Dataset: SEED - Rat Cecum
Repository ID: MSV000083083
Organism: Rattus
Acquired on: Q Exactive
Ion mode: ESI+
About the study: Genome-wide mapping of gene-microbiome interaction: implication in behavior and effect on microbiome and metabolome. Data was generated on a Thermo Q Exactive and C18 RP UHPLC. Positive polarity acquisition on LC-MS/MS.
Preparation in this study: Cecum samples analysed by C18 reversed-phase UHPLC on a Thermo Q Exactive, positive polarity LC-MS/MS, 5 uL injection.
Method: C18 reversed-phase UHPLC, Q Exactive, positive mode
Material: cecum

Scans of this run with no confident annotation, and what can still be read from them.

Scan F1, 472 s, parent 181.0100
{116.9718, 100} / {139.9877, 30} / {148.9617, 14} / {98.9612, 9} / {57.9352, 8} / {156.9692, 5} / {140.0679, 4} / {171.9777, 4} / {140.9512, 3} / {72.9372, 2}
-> Likely inorganic or metal-containing ion. (p = 0.80)

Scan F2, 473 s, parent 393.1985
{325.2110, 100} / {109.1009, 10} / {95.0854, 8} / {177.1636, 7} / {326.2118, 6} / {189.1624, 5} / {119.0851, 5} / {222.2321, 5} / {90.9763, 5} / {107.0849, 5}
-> Small ions: 109.1009 C8H13+, 95.0854 C7H11+.

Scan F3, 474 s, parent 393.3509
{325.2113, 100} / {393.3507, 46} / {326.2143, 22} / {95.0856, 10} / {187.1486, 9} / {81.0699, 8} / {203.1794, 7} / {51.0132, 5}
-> Best ion formula, uncertain: C29H45+. A better scan would help confirm this. Some main peaks are unassigned, so the spectrum may be mixed.
